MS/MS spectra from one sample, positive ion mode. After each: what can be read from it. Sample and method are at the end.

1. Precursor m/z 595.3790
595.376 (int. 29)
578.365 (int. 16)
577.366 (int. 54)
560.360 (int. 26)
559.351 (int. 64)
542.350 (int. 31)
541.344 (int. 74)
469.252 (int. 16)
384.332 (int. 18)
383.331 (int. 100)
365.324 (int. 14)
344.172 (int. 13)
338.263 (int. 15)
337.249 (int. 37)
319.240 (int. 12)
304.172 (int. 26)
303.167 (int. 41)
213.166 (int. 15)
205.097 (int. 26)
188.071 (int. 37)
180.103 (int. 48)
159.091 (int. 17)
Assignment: Low-mass fragments fit 159.091 C10H11N2+. No formula scored well. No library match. Observed at 4.8 min.

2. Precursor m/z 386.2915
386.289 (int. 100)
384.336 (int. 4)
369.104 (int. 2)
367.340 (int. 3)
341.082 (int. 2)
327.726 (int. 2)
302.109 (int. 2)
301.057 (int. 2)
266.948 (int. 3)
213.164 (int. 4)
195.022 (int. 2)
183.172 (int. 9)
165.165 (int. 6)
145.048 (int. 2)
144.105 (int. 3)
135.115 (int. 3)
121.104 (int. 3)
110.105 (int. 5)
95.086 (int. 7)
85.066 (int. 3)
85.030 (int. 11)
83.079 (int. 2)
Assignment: Ion formula C21H40NO5+; adduct and structure open. This scan alone may not settle the call. Observed at 4.8 min.

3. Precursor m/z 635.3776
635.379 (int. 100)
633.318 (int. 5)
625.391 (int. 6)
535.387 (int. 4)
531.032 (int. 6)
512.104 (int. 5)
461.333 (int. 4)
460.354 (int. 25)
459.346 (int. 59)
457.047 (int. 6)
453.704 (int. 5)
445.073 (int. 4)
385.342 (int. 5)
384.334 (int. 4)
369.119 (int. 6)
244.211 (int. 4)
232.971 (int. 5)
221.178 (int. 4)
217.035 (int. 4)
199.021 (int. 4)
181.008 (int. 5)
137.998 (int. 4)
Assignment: Likely formula C33H56O10 ([M+Na]+, ion C33H56NaO10+). Likely class: Steroids and steroid derivatives. (p = 0.77). Observed at 4.8 min.
Fragment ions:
635.379 precursor
459.346 C27H48NaO4+ (C6H8O6 lost)
217.035 C8H9O7+

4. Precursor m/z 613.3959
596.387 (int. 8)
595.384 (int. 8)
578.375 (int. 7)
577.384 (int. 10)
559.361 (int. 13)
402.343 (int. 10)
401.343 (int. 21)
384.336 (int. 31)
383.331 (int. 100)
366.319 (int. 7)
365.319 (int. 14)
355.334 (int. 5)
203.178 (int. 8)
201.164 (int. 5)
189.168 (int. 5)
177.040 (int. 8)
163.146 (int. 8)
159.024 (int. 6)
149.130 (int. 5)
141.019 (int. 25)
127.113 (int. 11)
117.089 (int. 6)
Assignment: Tentatively cholestane-3,7,12,25-tetrol-3-glucuronide, CC(CCCC(C)(C)O)C1CCC2C3C(O)CC4CC(OC5OC(C(=O)O)C(O)C(O)C5O)CCC4(C)C3CC(O)C12C or a related isomer (C33H56O10, [M+H]+). Likely class: Steroids and steroid derivatives. This scan alone may not settle the call. (p = 0.50). Observed at 4.9 min.
Possible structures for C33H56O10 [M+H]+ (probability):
cholestane-3,7,12,25-tetrol-3-glucuronide, CC(CCCC(C)(C)O)C1CCC2C3C(O)CC4CC(OC5OC(C(=O)O)C(O)C(O)C5O)CCC4(C)C3CC(O)C12C 0.32
CC(C)C(O)CCC(C)C1CCC2C3C(O)CC4CC(OC5OC(C(=O)O)C(O)C(O)C5O)CCC4(C)C3CC(O)C12C (in silico) 0.05
other 0.63
Fragment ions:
595.384 C33H55O9+ (H2O lost)
401.343 C27H45O2+
383.331 C27H43O+
201.164 C15H21+
177.040 C6H9O6+
141.019 C6H5O4+

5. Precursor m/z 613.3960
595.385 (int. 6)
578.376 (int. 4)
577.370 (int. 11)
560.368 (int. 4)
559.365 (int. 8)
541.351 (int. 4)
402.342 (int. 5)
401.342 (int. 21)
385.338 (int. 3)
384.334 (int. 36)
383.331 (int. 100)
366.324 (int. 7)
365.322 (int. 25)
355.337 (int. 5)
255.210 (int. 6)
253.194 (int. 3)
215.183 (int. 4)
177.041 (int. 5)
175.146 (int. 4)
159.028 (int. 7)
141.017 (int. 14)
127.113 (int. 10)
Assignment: Tentative composition C33H57O10+. This scan alone may not settle the call. (p = 0.90). Observed at 4.9 min.
Possible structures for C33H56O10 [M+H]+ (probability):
cholestane-3,7,12,25-tetrol-3-glucuronide, CC(CCCC(C)(C)O)C1CCC2C3C(O)CC4CC(OC5OC(C(=O)O)C(O)C(O)C5O)CCC4(C)C3CC(O)C12C 0.31
CC(C)CC(CC(C)C1CCC2C3C(O)CC4CC(O)CCC4(C)C3CC(O)C12C)OC1OC(C(=O)O)C(O)C(O)C1O 0.03
other 0.66
Fragment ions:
595.385 C33H55O9+ (H2O lost)
559.365 C33H51O7+ (3 H2O lost)
401.342 C27H45O2+
383.331 C27H43O+
355.337 C26H43+
255.210 C19H27+
127.113 C8H15O+

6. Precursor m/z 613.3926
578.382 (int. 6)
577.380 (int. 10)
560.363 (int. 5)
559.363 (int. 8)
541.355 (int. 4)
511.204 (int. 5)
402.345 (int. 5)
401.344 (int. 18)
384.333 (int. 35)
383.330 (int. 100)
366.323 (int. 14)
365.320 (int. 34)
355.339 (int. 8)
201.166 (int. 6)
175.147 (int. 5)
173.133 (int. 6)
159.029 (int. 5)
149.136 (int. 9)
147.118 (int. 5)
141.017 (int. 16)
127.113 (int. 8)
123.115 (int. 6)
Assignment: Ion formula C33H57O10+; adduct and structure open. This scan alone may not settle the call. Observed at 4.8 min.

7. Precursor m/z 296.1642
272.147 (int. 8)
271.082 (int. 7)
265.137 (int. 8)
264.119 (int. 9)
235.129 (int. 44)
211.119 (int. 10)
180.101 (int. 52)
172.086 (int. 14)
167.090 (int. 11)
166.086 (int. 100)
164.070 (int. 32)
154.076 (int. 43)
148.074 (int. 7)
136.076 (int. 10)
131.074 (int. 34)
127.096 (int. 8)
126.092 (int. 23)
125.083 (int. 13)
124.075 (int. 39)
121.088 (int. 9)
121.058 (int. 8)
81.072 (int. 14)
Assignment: Tentative composition C19H22NO2+. Observed at 4.7 min.

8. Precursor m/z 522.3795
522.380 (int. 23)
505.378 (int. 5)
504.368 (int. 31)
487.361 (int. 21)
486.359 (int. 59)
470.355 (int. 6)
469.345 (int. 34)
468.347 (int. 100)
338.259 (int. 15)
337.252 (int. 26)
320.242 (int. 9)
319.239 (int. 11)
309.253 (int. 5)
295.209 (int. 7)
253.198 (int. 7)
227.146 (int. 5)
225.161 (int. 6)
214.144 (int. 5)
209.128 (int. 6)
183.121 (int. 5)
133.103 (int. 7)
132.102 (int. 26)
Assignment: Tentative composition C30H52NO6+. This scan alone may not settle the call. (p = 0.87). Observed at 4.9 min.
Possible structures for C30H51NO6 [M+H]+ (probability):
CC(CCC(=O)NCCCCCC(=O)O)C1CCC2C3C(O)CC4CC(O)CCC4(C)C3CC(O)C12C 0.16
CCOC(=O)CCCNC(=O)CCC(C)C1CCC2C3C(O)CC4CC(O)CCC4(C)C3CC(O)C12C 0.13
COC(=O)C(NC(=O)CCC(C)C1CCC2C3C(O)CC4CC(O)CCC4(C)C3CC(O)C12C)C(C)C 0.09
other 0.62
Fragment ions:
522.380 precursor
504.368 C30H50NO5+ (H2O lost)
486.359 C30H48NO4+ (2 H2O lost)
468.347 C30H46NO3+ (3 H2O lost)
214.144 C11H20NO3+
132.102 C6H14NO2+

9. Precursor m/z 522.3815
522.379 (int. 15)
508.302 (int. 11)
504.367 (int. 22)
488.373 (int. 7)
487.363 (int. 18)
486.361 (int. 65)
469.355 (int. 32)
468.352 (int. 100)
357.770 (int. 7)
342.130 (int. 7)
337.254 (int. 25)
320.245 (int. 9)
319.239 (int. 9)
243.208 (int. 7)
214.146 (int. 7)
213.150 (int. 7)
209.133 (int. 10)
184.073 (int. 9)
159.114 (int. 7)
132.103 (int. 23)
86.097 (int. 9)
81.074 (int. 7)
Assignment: Ion formula C30H52NO6+; adduct and structure open. This scan alone may not settle the call. Observed at 4.8 min.

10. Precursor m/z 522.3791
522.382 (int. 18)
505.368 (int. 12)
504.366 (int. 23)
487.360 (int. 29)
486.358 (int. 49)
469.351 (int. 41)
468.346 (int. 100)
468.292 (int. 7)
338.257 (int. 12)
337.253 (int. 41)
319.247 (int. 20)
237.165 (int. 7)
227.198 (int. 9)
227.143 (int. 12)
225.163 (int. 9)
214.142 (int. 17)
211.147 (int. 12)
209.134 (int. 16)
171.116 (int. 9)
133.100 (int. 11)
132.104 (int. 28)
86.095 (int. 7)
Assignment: Ion formula C30H52NO6+; adduct and structure open. This scan alone may not settle the call. Observed at 4.9 min.

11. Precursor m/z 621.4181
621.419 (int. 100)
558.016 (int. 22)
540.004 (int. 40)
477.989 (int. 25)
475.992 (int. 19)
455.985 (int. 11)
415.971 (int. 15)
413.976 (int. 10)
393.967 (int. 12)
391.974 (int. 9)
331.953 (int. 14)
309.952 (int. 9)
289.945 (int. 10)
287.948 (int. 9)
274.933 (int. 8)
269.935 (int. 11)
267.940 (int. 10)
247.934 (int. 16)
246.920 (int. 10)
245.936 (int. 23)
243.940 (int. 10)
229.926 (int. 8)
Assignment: Ion formula C30H62NaO11+; adduct and structure open. This ion alone may not settle the call. Much of the strong signal is not assigned to this ion. Observed at 4.9 min.

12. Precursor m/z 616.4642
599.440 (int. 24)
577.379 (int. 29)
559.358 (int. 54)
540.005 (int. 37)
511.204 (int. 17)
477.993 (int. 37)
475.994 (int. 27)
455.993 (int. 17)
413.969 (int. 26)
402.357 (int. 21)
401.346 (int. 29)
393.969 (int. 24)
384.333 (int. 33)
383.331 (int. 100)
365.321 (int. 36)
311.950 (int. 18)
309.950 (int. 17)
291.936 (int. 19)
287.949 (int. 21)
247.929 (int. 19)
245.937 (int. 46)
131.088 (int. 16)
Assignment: Tentative composition C30H66NO11+. This scan alone may not settle the call. Much of the strong signal is not assigned to this ion. Observed at 4.9 min.

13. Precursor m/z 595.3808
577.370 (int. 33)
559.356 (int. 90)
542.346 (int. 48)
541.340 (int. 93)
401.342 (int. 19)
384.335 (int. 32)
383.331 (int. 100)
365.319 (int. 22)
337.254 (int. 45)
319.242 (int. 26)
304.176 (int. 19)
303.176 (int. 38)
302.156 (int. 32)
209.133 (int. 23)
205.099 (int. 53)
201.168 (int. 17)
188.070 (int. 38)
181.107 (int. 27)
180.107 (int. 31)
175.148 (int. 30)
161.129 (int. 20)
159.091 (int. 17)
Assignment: Tentative composition C33H55O9+. This scan alone may not settle the call. Observed at 4.9 min.

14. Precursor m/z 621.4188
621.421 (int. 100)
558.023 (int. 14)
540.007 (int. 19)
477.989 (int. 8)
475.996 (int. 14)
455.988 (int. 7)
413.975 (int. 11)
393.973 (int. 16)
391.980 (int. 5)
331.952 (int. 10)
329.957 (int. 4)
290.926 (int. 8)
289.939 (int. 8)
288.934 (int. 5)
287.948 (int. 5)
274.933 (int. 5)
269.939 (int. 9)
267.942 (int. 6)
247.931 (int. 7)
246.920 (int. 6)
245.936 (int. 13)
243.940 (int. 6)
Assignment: Ion formula C30H62NaO11+; adduct and structure open. This ion alone may not settle the call. Observed at 4.9 min.

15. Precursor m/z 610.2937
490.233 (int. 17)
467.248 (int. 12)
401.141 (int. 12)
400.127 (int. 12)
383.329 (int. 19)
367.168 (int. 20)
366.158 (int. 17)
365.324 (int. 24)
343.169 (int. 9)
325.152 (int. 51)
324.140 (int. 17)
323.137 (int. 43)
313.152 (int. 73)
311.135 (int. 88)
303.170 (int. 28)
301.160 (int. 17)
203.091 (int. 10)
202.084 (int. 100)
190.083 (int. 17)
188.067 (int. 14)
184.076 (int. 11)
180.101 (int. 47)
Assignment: No formula scored well. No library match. Observed at 4.7 min.

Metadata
Species: Homo sapiens
MS platform: impact
Study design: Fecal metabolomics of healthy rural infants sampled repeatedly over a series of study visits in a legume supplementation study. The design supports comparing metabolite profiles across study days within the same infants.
Sample metadata: clinical group: healthy; method: C18 reverse phase, ESI positive, Maxis Impact HD; extract: ethanol-water (9:1); time: day 2; material: feces
Dataset: Malawi Legume Study
Accession: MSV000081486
